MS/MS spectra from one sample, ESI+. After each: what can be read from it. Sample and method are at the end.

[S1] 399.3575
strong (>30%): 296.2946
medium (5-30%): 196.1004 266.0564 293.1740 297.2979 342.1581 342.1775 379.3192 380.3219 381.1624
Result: [M+H]+ of C23H46N2O3; probably pendecamaine, CCCCCCCCCCCCCCCC(=O)NCCC[N+](C)(C)CC(=O)[O-] or a near isomer. A better scan would help confirm this. (p = 0.75). tR 6.5 min.
Candidates for C23H46N2O3 [M+H]+, with the chance of each: pendecamaine, CCCCCCCCCCCCCCCC(=O)NCCC[N+](C)(C)CC(=O)[O-], p=75% | none of these, p=25%
Peak assignments: 296.2946 C19H38NO+

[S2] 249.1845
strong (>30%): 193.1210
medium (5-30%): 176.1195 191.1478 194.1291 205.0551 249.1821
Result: Composition C16H25O2+; not identified further. A better scan would help confirm this. tR 6.6 min.

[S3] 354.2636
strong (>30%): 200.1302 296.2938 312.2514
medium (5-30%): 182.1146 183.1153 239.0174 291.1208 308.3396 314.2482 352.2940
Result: Ion formula probably C20H36NO4+. Some main peaks are unassigned, so the spectrum may be mixed. tR 6.6 min.

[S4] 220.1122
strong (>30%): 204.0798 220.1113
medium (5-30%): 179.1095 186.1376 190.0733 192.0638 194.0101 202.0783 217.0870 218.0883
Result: Ion formula probably C16H14N+. tR 6.7 min.

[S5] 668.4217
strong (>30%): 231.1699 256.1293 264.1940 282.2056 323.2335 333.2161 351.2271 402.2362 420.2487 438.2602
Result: Tentatively Stephensiolide F, CCCCCCC=CCCCC(=O)NC1C(=O)NC(CO)C(=O)NC(CO)C(=O)NC(C(C)C)C(=O)NC(C(C)CC)C(=O)OC1C or a related isomer (C33H57N5O9, [M+H]+). (p = 0.51). tR 6.7 min.
Candidates for C33H57N5O9 [M+H]+, with the chance of each: Stephensiolide F, CCCCCCC=CCCCC(=O)NC1C(=O)NC(CO)C(=O)NC(CO)C(=O)NC(C(C)C)C(=O)NC(C(C)CC)C(=O)OC1C, p=27% | none of these, p=73%
Peak assignments: 231.1699 C11H23N2O3+ | 256.1293 C11H18N3O4+ | 282.2056 C16H28NO3+ | 323.2335 C18H31N2O3+ | 333.2161 C19H29N2O3+ | 351.2271 C19H31N2O4+ | 420.2487 C22H34N3O5+ | 438.2602 C22H36N3O6+

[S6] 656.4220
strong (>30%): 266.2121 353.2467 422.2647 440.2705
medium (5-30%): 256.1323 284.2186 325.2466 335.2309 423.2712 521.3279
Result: Likely formula C32H57N5O9 ([M+H]+, ion C32H58N5O9+). (p = 0.80). tR 6.7 min.
Candidates for C32H57N5O9 [M+H]+, with the chance of each: Stephensiolide G, CCCCCCCCCCCC(=O)NC1C(=O)NC(CO)C(=O)NC(CO)C(=O)NC(C(C)C)C(=O)NC(C(C)C)C(=O)OC1C, p=29% | none of these, p=71%
Peak assignments: 256.1323 C16H18NO2+ | 266.2121 C16H28NO2+ | 325.2466 C16H31N5O2+• | 353.2467 C24H33O2+ | 422.2647 C22H36N3O5+ | 423.2712 C19H39N2O8+ | 440.2705 C17H38N5O8+

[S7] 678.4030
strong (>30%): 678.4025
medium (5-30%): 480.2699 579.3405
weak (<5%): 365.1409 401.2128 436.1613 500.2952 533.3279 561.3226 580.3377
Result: Likely formula C32H57N5O9 ([M+Na]+, ion C32H57N5NaO9+). Another ion of the same compound would help confirm this. (p = 0.75). tR 6.8 min.
Peak assignments: 579.3405 C29H47N4O8+ loss of C3H10NNaO | 678.4025 C32H57N5NaO9+ precursor

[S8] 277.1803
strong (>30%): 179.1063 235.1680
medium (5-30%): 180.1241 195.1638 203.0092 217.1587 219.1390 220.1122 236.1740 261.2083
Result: Ion formula probably C17H25O3+. A better scan would help confirm this. (p = 0.86). tR 6.8 min.
Peak assignments: 179.1063 C11H15O2+ loss of C6H10O | 217.1587 C15H21O+ loss of C2H4O2 | 235.1680 C15H23O2+ loss of C2H2O

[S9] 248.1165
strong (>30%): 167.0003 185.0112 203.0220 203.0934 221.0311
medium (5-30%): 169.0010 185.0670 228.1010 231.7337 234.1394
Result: Likely metal adduct ion. (p = 0.53). tR 6.8 min.

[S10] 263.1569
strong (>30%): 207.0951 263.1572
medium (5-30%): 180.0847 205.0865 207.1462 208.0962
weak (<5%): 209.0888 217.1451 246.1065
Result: Ion formula probably C15H23N2S+. (p = 0.52). tR 6.9 min.
Peak assignments: 180.0847 C10H14NS+ loss of C5H9N | 207.0951 C11H15N2S+ loss of C4H8 | 263.1572 C15H23N2S+ precursor

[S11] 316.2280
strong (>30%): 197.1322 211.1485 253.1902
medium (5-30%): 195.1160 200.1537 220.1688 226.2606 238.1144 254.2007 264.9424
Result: Ion formula probably C20H30NO2+. A better scan would help confirm this. Some main peaks are unassigned, so the spectrum may be mixed. tR 6.9 min.

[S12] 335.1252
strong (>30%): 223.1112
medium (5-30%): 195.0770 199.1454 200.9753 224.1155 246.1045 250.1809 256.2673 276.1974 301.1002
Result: Ion formula probably C19H20NaO4+. May be an in-source fragment. (p = 0.75). tR 6.9 min.
Peak assignments: 195.0770 C12H12NaO+ | 223.1112 C16H15O+

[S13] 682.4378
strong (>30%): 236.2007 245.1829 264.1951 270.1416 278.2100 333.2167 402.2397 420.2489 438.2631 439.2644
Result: Ion formula probably C34H60N5O9+. A better scan would help confirm this. (p = 0.72). tR 6.9 min.
Candidates for C34H59N5O9 [M+H]+, with the chance of each: Stephensiolide H, CCCCCCCC=CCCCC(=O)NC1C(=O)NC(CO)C(=O)NC(CO)C(=O)NC(C(C)C)C(=O)NC(C(C)CC)C(=O)OC1C, p=24% | none of these, p=76%
Peak assignments: 236.2007 C15H26NO+ | 264.1951 C16H26NO2+ | 333.2167 C19H29N2O3+ | 420.2489 C22H34N3O5+ | 439.2644 C19H39N2O9+

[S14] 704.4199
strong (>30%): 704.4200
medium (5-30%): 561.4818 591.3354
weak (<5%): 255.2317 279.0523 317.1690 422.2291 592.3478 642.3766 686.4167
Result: Ion formula probably C34H59N5NaO9+. (p = 0.54). tR 7.0 min.
Candidates for C34H59N5O9 [M+Na]+, with the chance of each: Stephensiolide H, CCCCCCCC=CCCCC(=O)NC1C(=O)NC(CO)C(=O)NC(CO)C(=O)NC(C(C)C)C(=O)NC(C(C)CC)C(=O)OC1C, p=13% | none of these, p=87%
Peak assignments: 255.2317 C16H31O2+ | 704.4200 C34H59N5NaO9+ precursor

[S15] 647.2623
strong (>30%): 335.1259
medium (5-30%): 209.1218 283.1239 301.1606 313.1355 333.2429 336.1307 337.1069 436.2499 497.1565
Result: Ion formula probably C38H40NaO8+. A better scan would help confirm this. (p = 0.78). tR 7.0 min.
Peak assignments: 301.1606 C13H26NaO6+ | 337.1069 C20H17O5+ | 497.1565 C28H26NaO7+

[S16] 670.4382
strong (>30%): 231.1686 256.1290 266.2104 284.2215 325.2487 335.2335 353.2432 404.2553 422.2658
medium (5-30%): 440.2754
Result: Tentatively Stephensiolide I, CCCCCCCCCCCC(=O)NC1C(=O)NC(CO)C(=O)NC(CO)C(=O)NC(C(C)C)C(=O)NC(C(C)CC)C(=O)OC1C or a related isomer (C33H59N5O9, [M+H]+). (p = 0.51). tR 7.0 min.
Candidates for C33H59N5O9 [M+H]+, with the chance of each: Stephensiolide I, CCCCCCCCCCCC(=O)NC1C(=O)NC(CO)C(=O)NC(CO)C(=O)NC(C(C)C)C(=O)NC(C(C)CC)C(=O)OC1C, p=27% | none of these, p=73%
Peak assignments: 256.1290 C11H18N3O4+ | 266.2104 C16H28NO2+ | 284.2215 C16H30NO3+ | 325.2487 C18H33N2O3+ | 335.2335 C19H31N2O3+ | 353.2432 C19H33N2O4+ | 440.2754 C22H38N3O6+

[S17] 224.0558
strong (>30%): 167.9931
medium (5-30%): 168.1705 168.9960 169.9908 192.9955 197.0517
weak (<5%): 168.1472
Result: Likely formula C11H13NS2 ([M+H]+, ion C11H14NS2+). Likely class: Benzothiazoles. A better scan would help confirm this. (p = 0.89). tR 7.1 min.
Candidates for C11H13NS2 [M+H]+, with the chance of each: 2-tert-butylsulfanyl-1,3-benzothiazole, CC(C)(C)Sc1nc2ccccc2s1, p=17% | Butylcaptax, CCCCSc1nc2ccccc2s1, p=5% | 2-butan-2-ylsulfanyl-1,3-benzothiazole, CCC(C)Sc1nc2ccccc2s1, p=3% | none of these, p=75%
Peak assignments: 167.9931 C7H6NS2+ loss of C4H8

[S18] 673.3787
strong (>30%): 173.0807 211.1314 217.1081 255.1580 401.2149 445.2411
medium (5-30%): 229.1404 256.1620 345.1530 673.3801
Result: Ion formula probably C34H57O13+. Another ion of the same compound would help confirm this. (p = 0.68). tR 7.1 min.
Peak assignments: 173.0807 C8H13O4+ | 255.1580 C14H23O4+ | 345.1530 C16H25O8+ | 401.2149 C20H33O8+ | 445.2411 C22H37O9+ | 673.3801 C34H57O13+ precursor

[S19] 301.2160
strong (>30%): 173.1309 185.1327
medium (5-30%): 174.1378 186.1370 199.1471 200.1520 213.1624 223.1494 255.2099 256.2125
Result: Composition C20H29O2+; not identified further. A better scan would help confirm this. (p = 0.97). tR 7.2 min.
Candidates for C20H28O2 [M+H]+, with the chance of each: dehydroabietic acid, CC(C)c1ccc2c(c1)CCC1C(C)(C(=O)O)CCCC21C, p=9% | CC(C)c1ccc2c(c1)CCC1C(C)(OC=O)CCCC21C, p=5% | C=C1CC2C1CC=C1C2CCC2C(C)(C(=O)O)CCCC12C, p=3% | none of these, p=83%
Peak assignments: 185.1327 C14H17+ | 199.1471 C15H19+ | 255.2099 C19H27+ loss of CH2O2

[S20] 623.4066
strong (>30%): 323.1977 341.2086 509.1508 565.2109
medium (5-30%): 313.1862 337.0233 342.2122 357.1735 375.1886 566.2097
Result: Composition C40H56NaO4+; not identified further. A better scan would help confirm this. tR 7.2 min.

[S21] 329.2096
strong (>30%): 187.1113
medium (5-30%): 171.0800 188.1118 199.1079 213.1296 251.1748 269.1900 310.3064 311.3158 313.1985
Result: Likely formula C21H28O3 ([M+H]+, ion C21H29O3+). A better scan would help confirm this. (p = 0.77). tR 7.3 min.
Candidates for C21H28O3 [M+H]+, with the chance of each: methyl 7-oxodehydroabietate, COC(=O)C1(C)CCCC2(C)c3ccc(C(C)C)cc3C(=O)CC12, p=15% | none of these, p=85%
Peak assignments: 171.0800 C12H11O+ | 187.1113 C13H15O+ | 269.1900 C19H25O+ loss of C2H4O2

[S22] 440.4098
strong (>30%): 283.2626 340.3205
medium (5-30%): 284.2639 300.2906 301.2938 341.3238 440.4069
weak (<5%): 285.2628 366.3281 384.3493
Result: Ion formula probably C27H54NO3+. A better scan would help confirm this. (p = 0.80). tR 7.4 min.
Peak assignments: 283.2626 C18H35O2+ | 300.2906 C18H38NO2+ | 340.3205 C21H42NO2+ | 440.4069 C27H54NO3+ precursor

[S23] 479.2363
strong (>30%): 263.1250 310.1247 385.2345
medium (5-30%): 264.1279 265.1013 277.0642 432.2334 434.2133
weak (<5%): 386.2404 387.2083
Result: Ion formula probably C22H36N2NaO8+. (p = 0.64). tR 7.4 min.
Peak assignments: 263.1250 C13H20NaO4+ | 265.1013 C7H18N2NaO7+ | 277.0642 C7H14N2NaO8+ | 310.1247 C13H21NNaO6+ | 385.2345 C19H33N2O6+ loss of C3H3NaO2 | 387.2083 C16H32N2NaO7+ loss of C6H4O | 434.2133 C21H33NNaO7+ loss of CH3NO

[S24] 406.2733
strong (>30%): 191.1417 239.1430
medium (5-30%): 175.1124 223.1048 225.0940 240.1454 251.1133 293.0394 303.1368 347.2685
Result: Composition C27H36NO2+; not identified further. A better scan would help confirm this. tR 7.4 min.

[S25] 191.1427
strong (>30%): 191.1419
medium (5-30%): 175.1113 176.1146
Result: Likely formula C13H18O ([M+H]+, ion C13H19O+). (p = 0.75). tR 7.4 min.
Peak assignments: 175.1113 C12H15O+ loss of CH4 | 191.1419 C13H19O+ precursor

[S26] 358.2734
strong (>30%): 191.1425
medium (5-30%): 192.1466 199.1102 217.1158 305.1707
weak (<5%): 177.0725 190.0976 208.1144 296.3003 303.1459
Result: Ion formula probably C23H36NO2+. A better scan would help confirm this. (p = 0.84). tR 7.5 min.
Peak assignments: 191.1425 C13H19O+

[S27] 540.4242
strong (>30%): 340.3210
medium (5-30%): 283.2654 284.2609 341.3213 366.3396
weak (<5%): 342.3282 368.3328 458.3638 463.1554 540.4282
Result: Ion formula probably C31H58NO6+. A better scan would help confirm this. (p = 0.83). tR 7.5 min.
Peak assignments: 340.3210 C21H42NO2+ | 540.4282 C31H58NO6+ precursor

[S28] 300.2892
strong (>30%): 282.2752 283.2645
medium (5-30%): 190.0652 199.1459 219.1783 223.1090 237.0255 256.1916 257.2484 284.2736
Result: Composition C18H38NO2+; not identified further. tR 7.5 min.

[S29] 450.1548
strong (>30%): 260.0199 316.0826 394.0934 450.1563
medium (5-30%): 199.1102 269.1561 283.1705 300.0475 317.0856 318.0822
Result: Ion formula probably C26H28NO2S2+. (p = 0.71). tR 7.6 min.
Peak assignments: 260.0199 C13H10NOS2+ | 300.0475 C19H10NOS+ | 316.0826 C17H18NOS2+ | 394.0934 C22H20NO2S2+ loss of C4H8 | 450.1563 C26H28NO2S2+ precursor

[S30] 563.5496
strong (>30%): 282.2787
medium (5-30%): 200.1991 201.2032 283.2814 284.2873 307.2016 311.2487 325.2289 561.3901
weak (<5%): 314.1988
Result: Ion formula probably C36H71N2O2+. (p = 0.80). tR 7.8 min.
Peak assignments: 282.2787 C18H36NO+

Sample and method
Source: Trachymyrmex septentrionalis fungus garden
Acquired on: maXis
Method: C18 reversed phase, ESI, maXis Q-TOF
Material: fungus garden
Extract: dichloromethane/methanol
Project: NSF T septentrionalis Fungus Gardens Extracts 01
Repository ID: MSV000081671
